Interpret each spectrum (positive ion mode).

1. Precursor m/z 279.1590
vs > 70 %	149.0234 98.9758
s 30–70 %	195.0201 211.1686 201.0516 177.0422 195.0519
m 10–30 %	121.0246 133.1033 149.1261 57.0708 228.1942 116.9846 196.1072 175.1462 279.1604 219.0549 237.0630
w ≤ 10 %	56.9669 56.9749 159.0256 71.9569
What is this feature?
Ion C16H23O4+, likely [M+H]+ of C16H22O4; structure open. Much of the strong signal is not assigned to this ion. Retention time: 3.4 min.

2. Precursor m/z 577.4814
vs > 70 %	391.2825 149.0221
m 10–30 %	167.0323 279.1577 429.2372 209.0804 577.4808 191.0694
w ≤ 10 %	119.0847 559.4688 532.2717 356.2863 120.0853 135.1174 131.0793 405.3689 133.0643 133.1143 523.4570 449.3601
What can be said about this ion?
Ion formula probably C36H65O5+. Retention time: 3.4 min.
Annotated peaks: 119.0847 C9H11+ | 149.0221 C8H5O3+ | 191.0694 C11H11O3+ | 209.0804 C11H13O4+ | 279.1577 C16H23O4+ | 391.2825 C24H39O4+ loss of C12H26O | 559.4688 C36H63O4+ loss of H2O | 577.4808 C36H65O5+ (precursor)

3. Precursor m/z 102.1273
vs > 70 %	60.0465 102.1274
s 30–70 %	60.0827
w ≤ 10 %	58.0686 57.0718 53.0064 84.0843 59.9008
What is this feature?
Ion formula probably C6H16N+. Much of the strong signal is not assigned to this ion. Retention time: 3.5 min.

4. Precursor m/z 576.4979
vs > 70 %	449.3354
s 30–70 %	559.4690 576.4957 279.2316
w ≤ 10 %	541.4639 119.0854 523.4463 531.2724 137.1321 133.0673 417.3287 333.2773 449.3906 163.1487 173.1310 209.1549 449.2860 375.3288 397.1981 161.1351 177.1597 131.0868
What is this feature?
Ion C36H66NO4+, likely [M+NH4]+ of C36H62O4; structure open. This scan alone may not settle the call. Retention time: 3.8 min.
Annotated peaks: 119.0854 C9H11+ | 137.1321 C10H17+ | 279.2316 C18H31O2+ | 333.2773 C22H37O2+ | 541.4639 C36H61O3+ loss of H2O + NH3 | 559.4690 C36H63O4+ loss of NH3 | 576.4957 C36H66NO4+ (precursor)

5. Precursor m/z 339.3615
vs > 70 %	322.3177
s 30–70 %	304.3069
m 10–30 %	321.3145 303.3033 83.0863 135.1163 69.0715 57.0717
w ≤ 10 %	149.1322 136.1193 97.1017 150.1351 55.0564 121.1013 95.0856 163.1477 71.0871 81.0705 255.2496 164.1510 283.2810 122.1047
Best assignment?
Fragments with one fitting formula: 135.1163 C10H15+, 121.1013 C9H13+, 97.1017 C7H13+, 95.0856 C7H11+, 83.0863 C6H11+, 81.0705 C6H9+. Retention time: 4.6 min.

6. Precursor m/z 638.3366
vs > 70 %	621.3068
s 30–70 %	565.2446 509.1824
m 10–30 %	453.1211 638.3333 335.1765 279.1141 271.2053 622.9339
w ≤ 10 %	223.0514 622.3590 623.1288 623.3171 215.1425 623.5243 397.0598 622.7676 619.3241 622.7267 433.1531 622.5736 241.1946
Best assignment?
Ion formula probably C33H54NO7P2+. Retention time: 4.9 min.
Ranked candidates for C33H50O7P2 [M+NH4]+: CC(C)(C)c1ccc(OP2OCC3(CO2)COP(=O)(Oc2ccc(C(C)(C)C)cc2C(C)(C)C)OC3)c(C(C)(C)C)c1 0.39 | other 0.61
Annotated peaks: 215.1425 C15H19O+ | 223.0514 C11H12O3P+ | 271.2053 C19H27O+ | 279.1141 C15H20O3P+ | 397.0598 C17H19O7P2+ | 453.1211 C21H27O7P2+ loss of C12H27N | 509.1824 C25H35O7P2+ loss of C8H19N | 565.2446 C29H43O7P2+ loss of C4H11N | 621.3068 C33H51O7P2+ loss of NH3 | 638.3333 C33H54NO7P2+ (precursor)

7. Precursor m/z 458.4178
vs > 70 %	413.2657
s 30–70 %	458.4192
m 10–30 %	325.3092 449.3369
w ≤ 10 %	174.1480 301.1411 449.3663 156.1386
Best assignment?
Ion formula probably C27H56NO4+. Much of the strong signal is not assigned to this ion. Retention time: 5.0 min.

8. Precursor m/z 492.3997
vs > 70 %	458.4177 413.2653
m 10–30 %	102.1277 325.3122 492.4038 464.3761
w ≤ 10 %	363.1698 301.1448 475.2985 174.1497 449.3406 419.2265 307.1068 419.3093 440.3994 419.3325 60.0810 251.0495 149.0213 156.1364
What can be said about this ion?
Fragments with one fitting formula: 174.1497 C9H20NO2+, 102.1277 C6H16N+. Retention time: 5.0 min.

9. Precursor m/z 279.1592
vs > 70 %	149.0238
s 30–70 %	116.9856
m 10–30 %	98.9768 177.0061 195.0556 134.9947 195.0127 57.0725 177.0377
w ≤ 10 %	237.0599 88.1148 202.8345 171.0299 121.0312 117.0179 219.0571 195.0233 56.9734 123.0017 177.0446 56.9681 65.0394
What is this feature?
Ion C16H23O4+, likely [M+H]+ of C16H22O4; structure open. Retention time: 5.1 min.

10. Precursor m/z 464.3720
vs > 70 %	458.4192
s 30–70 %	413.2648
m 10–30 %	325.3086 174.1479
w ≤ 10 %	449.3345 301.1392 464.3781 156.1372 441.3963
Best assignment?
Ion formula probably C28H50NO4+. This scan alone may not settle the call. Much of the strong signal is not assigned to this ion. Retention time: 5.2 min.

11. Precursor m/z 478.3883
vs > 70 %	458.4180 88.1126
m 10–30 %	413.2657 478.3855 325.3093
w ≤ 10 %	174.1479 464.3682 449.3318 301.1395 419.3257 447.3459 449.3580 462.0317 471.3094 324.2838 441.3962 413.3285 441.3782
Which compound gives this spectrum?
Ion formula probably C29H52NO4+. This scan alone may not settle the call. Much of the strong signal is not assigned to this ion. Retention time: 5.2 min.

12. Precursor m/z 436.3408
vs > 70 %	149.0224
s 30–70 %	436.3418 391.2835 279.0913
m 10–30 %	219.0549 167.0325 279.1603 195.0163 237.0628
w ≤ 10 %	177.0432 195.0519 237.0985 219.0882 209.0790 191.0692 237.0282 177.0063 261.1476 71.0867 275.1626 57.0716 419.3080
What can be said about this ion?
Ion formula probably C26H46NO4+. Retention time: 5.2 min.
Ranked candidates for C26H42O4 [M+NH4]+: Diisononyl phthalate, CC(C)CCCCCCOC(=O)c1ccccc1C(=O)OCCCCCCC(C)C 0.19 | other 0.81
Annotated peaks: 149.0224 C8H5O3+ | 191.0692 C11H11O3+ | 279.1603 C16H23O4+ loss of C10H23N | 391.2835 C24H39O4+ loss of C2H7N | 436.3418 C26H46NO4+ (precursor)

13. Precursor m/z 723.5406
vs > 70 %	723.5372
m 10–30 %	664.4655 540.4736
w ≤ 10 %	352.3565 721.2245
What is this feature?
Tentatively the lipid SM 34:2;O2 (C39H77N2O6P, [M+Na]+). Retention time: 5.4 min.
Annotated peaks: 664.4655 C36H68NNaO6P+ loss of C3H9N | 723.5372 C39H77N2NaO6P+ (precursor)

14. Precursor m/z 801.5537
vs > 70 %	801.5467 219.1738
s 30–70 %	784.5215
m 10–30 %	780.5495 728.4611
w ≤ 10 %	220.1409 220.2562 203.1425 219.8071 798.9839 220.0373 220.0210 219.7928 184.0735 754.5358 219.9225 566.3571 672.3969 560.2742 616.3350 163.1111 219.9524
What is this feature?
[M+NH4]+ of C48H69N3O6; best candidate, uncertain: Irganox 3114, CC(C)(C)c1cc(Cn2c(=O)n(Cc3cc(C(C)(C)C)c(O)c(C(C)(C)C)c3)c(=O)n(Cc3cc(C(C)(C)C)c(O)c(C(C)(C)C)c3)c2=O)cc(C(C)(C)C)c1O. Likely class: Benzene and substituted derivatives. Retention time: 5.7 min.
Ranked candidates for C48H69N3O6 [M+NH4]+: Irganox 3114, CC(C)(C)c1cc(Cn2c(=O)n(Cc3cc(C(C)(C)C)c(O)c(C(C)(C)C)c3)c(=O)n(Cc3cc(C(C)(C)C)c(O)c(C(C)(C)C)c3)c2=O)cc(C(C)(C)C)c1O 0.65 | other 0.35
Annotated peaks: 203.1425 C14H19O+ | 219.1738 C15H23O+ | 728.4611 C44H62N3O6+ loss of C4H11N | 784.5215 C48H70N3O6+ loss of NH3 | 801.5467 C48H73N4O6+ (precursor)

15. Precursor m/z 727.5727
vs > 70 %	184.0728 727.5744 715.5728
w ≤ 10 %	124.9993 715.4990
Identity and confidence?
Likely the lipid SM 36:3;O2 (C41H79N2O6P, [M+H]+). Retention time: 5.8 min.
Annotated peaks: 184.0728 C5H15NO4P+ | 727.5744 C41H80N2O6P+ (precursor)

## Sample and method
Sample origin: Homo sapiens
Study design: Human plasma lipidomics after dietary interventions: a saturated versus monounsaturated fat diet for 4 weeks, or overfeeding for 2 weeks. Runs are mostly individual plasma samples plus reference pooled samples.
Sample metadata: material: plasma
Data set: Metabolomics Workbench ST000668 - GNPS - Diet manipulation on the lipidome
Keywords: Metabolomics Workbench, ST000668, MS analysis
